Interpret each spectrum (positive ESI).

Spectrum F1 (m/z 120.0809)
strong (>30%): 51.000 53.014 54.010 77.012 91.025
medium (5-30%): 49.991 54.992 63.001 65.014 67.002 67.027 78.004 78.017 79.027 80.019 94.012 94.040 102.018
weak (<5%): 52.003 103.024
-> Ion formula probably C8H10N+. This scan alone may not settle the call. Much of the strong signal is not assigned to this ion. RT 90 s.

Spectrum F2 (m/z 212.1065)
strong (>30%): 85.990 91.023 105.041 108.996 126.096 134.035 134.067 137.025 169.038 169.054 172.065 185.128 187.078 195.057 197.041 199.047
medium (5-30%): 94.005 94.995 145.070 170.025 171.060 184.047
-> Ion formula probably C14H14NO+. Another ion of the same compound would help confirm this. RT 83 s.

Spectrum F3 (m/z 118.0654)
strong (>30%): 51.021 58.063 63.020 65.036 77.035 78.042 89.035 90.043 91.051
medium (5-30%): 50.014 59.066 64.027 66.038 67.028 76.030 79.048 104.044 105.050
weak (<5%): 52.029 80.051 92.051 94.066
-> The ion is C8H8N+. This scan alone may not settle the call. Much of the strong signal is not assigned to this ion. RT 92 s.

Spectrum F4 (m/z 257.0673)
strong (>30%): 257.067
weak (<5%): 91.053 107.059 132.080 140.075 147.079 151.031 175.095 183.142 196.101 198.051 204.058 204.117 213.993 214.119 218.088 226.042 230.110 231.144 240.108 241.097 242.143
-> Ion formula probably C15H10N2NaO+. Another ion of the same compound would help confirm this. RT 101 s.

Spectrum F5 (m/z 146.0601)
strong (>30%): 65.037 [C5H5+] 89.037 [C7H5+] 90.044 91.053 [C7H7+]
medium (5-30%): 58.062 77.038 [C6H5+] 92.056 117.055 118.062 131.057 132.042
weak (<5%): 63.025 66.040 93.055 116.046 119.058
-> The ion is C9H8NO+. Likely class: Quinolines and derivatives. This scan alone may not settle the call. Confidence 0.97. RT 87 s.

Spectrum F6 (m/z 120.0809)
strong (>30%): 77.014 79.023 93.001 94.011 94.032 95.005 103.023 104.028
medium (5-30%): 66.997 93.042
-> Ion formula probably C8H10N+. This scan alone may not settle the call. RT 78 s.

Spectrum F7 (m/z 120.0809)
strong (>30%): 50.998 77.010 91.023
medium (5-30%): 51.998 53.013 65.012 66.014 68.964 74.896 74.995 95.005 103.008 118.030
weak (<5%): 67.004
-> Ion formula probably C8H10N+. This scan alone may not settle the call. Much of the strong signal is not assigned to this ion. RT 78 s.

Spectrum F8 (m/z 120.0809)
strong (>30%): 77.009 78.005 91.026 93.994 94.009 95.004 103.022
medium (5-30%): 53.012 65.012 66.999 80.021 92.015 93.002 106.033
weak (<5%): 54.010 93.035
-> Ion formula probably C8H10N+. This scan alone may not settle the call. Much of the strong signal is not assigned to this ion. RT 78 s.

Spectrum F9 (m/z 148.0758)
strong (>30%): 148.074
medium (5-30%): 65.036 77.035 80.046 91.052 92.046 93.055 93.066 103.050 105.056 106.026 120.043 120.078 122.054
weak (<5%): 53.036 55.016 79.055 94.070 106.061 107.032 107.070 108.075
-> Ion formula probably C9H10NO+. RT 95 s.

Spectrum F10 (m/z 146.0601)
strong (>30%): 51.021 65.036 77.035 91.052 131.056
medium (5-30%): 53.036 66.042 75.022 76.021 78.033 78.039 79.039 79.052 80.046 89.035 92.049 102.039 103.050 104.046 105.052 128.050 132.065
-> Ion formula probably C9H8NO+. This scan alone may not settle the call. Much of the strong signal is not assigned to this ion. RT 97 s.

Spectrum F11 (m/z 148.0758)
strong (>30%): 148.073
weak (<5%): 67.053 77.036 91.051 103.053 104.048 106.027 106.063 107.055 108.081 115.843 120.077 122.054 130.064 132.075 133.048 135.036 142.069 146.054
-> Mass differences fit CH3NO to 103.053. By mass alone: 108.081 C7H10N+. No formula scored well. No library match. RT 95 s.

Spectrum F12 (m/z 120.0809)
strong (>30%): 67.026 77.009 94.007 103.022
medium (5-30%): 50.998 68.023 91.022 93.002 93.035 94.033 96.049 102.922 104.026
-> Ion formula probably C8H10N+. RT 82 s.

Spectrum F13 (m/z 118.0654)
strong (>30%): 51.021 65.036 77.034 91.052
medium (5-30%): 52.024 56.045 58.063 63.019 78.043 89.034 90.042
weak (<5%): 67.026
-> The ion is C8H8N+. This scan alone may not settle the call. Much of the strong signal is not assigned to this ion. RT 89 s.

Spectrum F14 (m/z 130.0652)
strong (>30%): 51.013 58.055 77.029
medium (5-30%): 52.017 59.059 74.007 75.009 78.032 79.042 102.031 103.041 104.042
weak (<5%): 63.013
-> The ion is C9H8N+. This scan alone may not settle the call. Much of the strong signal is not assigned to this ion. RT 81 s.

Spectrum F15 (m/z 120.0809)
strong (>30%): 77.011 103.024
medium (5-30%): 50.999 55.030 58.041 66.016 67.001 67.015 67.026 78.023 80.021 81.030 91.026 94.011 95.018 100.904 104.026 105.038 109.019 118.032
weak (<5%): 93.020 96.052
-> Ion formula probably C8H10N+. This scan alone may not settle the call. Much of the strong signal is not assigned to this ion. RT 82 s.

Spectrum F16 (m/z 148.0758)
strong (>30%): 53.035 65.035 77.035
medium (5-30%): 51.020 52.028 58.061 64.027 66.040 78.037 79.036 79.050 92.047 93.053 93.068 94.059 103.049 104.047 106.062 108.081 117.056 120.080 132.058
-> Ion formula probably C9H10NO+. Much of the strong signal is not assigned to this ion. RT 97 s.

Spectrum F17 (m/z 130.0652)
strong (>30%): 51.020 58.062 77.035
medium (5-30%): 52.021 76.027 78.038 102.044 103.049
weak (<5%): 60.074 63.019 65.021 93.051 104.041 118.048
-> The ion is C9H8N+. This scan alone may not settle the call. Much of the strong signal is not assigned to this ion. RT 86 s.

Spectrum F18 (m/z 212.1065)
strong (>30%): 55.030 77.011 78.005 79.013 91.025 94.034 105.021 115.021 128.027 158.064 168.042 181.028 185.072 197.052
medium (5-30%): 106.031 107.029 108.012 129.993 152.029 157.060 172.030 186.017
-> Ion formula probably C14H14NO+. Another ion of the same compound would help confirm this. Much of the strong signal is not assigned to this ion. RT 83 s.

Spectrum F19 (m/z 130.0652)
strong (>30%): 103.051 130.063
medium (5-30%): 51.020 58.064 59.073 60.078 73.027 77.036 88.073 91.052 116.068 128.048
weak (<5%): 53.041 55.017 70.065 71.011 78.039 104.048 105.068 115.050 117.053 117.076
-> By mass alone: 58.064 C3H8N+. No formula scored well. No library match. RT 87 s.

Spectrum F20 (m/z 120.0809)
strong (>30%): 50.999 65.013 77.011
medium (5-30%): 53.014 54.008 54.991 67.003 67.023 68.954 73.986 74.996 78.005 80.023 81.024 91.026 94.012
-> Ion formula probably C8H10N+. This scan alone may not settle the call. Much of the strong signal is not assigned to this ion. RT 83 s.

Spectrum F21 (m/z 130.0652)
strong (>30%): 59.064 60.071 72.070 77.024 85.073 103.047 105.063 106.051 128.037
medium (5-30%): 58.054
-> The ion is C9H8N+. This scan alone may not settle the call. RT 81 s.

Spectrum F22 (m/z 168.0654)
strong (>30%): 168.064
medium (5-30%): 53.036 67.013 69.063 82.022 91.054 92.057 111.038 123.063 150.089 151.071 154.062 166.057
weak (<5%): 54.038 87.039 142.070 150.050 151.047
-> Ion formula probably C8H10NO3+. RT 94 s.

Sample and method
Organism or sample type: Antarctic bacteria
Instrument: Agilent QTOF
Project: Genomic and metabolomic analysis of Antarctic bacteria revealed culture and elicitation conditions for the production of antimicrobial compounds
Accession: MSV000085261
